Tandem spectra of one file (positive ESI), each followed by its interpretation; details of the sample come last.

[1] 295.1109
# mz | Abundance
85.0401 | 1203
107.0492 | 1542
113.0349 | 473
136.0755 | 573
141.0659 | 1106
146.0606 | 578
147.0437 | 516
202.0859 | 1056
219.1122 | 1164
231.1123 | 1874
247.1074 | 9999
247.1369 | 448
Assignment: [M+H]+ of C14H18N2O3S; probably CSCCC1NC(=O)C(Cc2ccc(O)cc2)NC1=O or a near isomer. Class: Carboxylic acids and derivatives. Eluted at 105 s.
Chance of each structure for C14H18N2O3S [M+H]+: 76% CSCCC1NC(=O)C(Cc2ccc(O)cc2)NC1=O | 24% other
Annotated peaks: 85.0401: C3H5N2O+ | 107.0492: C7H7O+ | 113.0349: C4H5N2O2+ | 136.0755: C8H10NO+ | 141.0659: C6H9N2O2+ | 146.0606: C9H8NO+ | 147.0437: C9H7O2+ | 202.0859: C12H12NO2+ loss of C2H7NOS | 219.1122: C12H15N2O2+ loss of C2H4OS | 231.1123: C13H15N2O2+ loss of CH4OS | 247.1074: C13H15N2O3+ loss of CH4S

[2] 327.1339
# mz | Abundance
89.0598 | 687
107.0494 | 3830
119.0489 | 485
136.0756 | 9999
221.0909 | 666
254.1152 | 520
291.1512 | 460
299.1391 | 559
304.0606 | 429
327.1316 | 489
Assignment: [M+H]+ of C18H18N2O4; probably O=C1NC(Cc2ccc(O)cc2)C(=O)NC1Cc1ccc(O)cc1 or a near isomer. Class: Carboxylic acids and derivatives. Eluted at 107 s.
Chance of each structure for C18H18N2O4 [M+H]+: 77% O=C1NC(Cc2ccc(O)cc2)C(=O)NC1Cc1ccc(O)cc1 | 23% other
Annotated peaks: 107.0494: C7H7O+ | 119.0489: C8H7O+ | 136.0756: C8H10NO+ | 299.1391: C17H19N2O3+ loss of CO | 327.1316: precursor

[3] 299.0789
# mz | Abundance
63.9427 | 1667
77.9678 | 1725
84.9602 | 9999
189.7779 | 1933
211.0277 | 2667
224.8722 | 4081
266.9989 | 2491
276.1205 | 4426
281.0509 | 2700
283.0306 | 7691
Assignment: The ion is C14H16KN2O3+. This ion alone may not settle the call. Eluted at 97 s.

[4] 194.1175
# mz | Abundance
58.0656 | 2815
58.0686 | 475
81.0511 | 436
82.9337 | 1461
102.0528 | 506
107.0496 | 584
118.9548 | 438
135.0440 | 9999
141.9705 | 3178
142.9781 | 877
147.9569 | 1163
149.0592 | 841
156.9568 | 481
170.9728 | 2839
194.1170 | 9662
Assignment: The ion is C11H16NO2+. This scan alone may not settle the call. Eluted at 108 s.
Annotated peaks: 58.0656: C3H8N+ | 107.0496: C7H7O+ loss of C4H9NO | 135.0440: C8H7O2+ loss of C3H9N | 149.0592: C9H9O2+ loss of C2H7N | 194.1170: precursor

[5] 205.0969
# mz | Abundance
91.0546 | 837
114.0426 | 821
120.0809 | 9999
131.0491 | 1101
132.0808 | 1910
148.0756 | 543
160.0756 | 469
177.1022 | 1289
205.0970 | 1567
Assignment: Tentatively O=C1CNC(=O)C(Cc2ccccc2)N1 or a related isomer (C11H12N2O2, [M+H]+). Eluted at 93 s.
Chance of each structure for C11H12N2O2 [M+H]+: 58% O=C1CNC(=O)C(Cc2ccccc2)N1 | 42% other
Annotated peaks: 91.0546: C7H7+ | 120.0809: C8H10N+ loss of C3H3NO2 | 131.0491: C9H7O+ loss of C2H6N2O | 132.0808: C9H10N+ loss of C2H3NO2 | 148.0756: C9H10NO+ loss of C2H3NO | 160.0756: C10H10NO+ loss of CH3NO | 177.1022: C10H13N2O+ loss of CO | 205.0970: precursor

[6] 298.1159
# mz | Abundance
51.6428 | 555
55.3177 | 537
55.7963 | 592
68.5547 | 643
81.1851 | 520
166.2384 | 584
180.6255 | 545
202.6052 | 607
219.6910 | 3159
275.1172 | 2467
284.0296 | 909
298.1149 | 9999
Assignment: The ion is C14H17N3NaO3+. This ion alone may not settle the call. Eluted at 99 s.

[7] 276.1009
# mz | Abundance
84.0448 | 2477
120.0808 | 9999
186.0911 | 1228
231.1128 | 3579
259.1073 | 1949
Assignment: Fragments with one fitting formula: 120.0808 C8H10N+, 84.0448 C4H6NO+. Possible markers: 120.0808 (phenylalanine immonium), 84.0448 (glutamate or glutamine fragment). Eluted at 87 s.

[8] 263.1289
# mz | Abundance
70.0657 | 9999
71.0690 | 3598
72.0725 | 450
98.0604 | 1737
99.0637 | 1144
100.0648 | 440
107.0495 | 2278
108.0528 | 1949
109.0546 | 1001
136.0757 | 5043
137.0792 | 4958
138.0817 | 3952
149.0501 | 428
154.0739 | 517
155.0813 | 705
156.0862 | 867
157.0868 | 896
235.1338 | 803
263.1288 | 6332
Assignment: Fragments with one fitting formula: 107.0495 C7H7O+, 98.0604 C5H8NO+. Eluted at 88 s.

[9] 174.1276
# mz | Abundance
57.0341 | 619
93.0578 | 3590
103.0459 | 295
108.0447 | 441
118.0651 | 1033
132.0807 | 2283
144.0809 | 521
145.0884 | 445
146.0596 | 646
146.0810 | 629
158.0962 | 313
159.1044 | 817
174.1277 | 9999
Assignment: [M+H]+ of C12H15N, probably 2,2,4-Trimethyl-1,2-dihydroquinoline, CC1=CC(C)(C)Nc2ccccc21. Eluted at 84 s.
Chance of each structure for C12H15N [M+H]+: 73% 2,2,4-Trimethyl-1,2-dihydroquinoline, CC1=CC(C)(C)Nc2ccccc21 | 27% other
Annotated peaks: 93.0578: C6H7N+• | 118.0651: C8H8N+ loss of C4H8 | 132.0807: C9H10N+ loss of C3H6 | 144.0809: C10H10N+ loss of C2H6 | 145.0884: C10H11N+• | 158.0962: C11H12N+ loss of CH4 | 159.1044: C11H13N+• | 174.1277: precursor

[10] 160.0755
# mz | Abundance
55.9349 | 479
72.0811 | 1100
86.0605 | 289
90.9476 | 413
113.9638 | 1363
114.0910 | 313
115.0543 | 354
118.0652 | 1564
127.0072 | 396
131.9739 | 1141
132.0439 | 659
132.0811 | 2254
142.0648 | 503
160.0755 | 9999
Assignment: The ion is C10H10NO+. Eluted at 106 s.

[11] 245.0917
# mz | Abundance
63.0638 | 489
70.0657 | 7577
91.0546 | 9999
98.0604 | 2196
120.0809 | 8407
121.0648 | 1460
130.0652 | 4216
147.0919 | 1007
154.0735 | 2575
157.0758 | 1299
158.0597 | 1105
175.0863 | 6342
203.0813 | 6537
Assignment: Best ion formula, uncertain: C13H13N2O3+. Possibly formed in the source. Eluted at 78 s.
Annotated peaks: 70.0657: C4H8N+ | 91.0546: C7H7+ | 98.0604: C5H8NO+ | 120.0809: C8H10N+ | 121.0648: C8H9O+ | 130.0652: C9H8N+ | 147.0919: C9H11N2+ loss of C4H2O3 | 154.0735: C7H10N2O2+• | 157.0758: C10H9N2+ loss of C3H4O3 | 158.0597: C10H8NO+ loss of C3H5NO2 | 175.0863: C10H11N2O+ loss of C3H2O2 | 203.0813: C11H11N2O2+ loss of C2H2O

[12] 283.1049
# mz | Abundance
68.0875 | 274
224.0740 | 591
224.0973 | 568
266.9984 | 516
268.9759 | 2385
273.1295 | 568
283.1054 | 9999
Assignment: The ion is C14H16N2NaO3+. This ion alone may not settle the call. Eluted at 91 s.

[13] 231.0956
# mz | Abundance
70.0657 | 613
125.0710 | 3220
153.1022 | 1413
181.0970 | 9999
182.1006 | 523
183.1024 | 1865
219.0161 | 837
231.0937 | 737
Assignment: Fragments with one fitting formula: 153.1022 C8H13N2O+, 125.0710 C6H9N2O+. Eluted at 107 s.

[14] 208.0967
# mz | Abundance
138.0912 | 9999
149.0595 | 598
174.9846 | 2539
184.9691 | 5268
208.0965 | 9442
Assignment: Ion C11H14NO3+, likely [M+H]+ of C11H13NO3; structure open. This scan alone may not settle the call. Eluted at 103 s.
Annotated peaks: 138.0912: C8H12NO+ loss of C3H2O2 | 149.0595: C9H9O2+ loss of C2H5NO | 208.0965: precursor

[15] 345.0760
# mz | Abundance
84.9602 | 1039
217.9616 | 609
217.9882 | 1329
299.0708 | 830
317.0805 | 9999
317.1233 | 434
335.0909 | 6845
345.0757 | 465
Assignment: Best ion formula, uncertain: C21H13O5+. Eluted at 99 s.
Annotated peaks: 299.0708: C20H11O3+ loss of CH2O2 | 317.0805: C20H13O4+ loss of CO | 345.0757: precursor

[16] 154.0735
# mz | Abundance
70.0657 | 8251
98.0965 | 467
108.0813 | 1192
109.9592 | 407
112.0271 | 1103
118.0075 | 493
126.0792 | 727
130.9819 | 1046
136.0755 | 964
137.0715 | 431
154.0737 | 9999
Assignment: Losses from the precursor: C3H6 to 112.0271. Fragments with one fitting formula: 108.0813 C7H10N+. Eluted at 92 s.

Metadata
Organism: Bacillus subtilis
Instrument: Q Exactive HF
Preparation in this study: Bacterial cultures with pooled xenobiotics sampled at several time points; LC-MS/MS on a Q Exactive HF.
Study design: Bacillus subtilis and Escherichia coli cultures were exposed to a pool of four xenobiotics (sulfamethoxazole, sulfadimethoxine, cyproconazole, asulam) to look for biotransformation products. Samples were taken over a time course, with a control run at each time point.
This injection: method: Q Exactive HF; time: time point 3
Title: 20220524 ChemProp2 Xenobiotic Metabolism Experiment 2
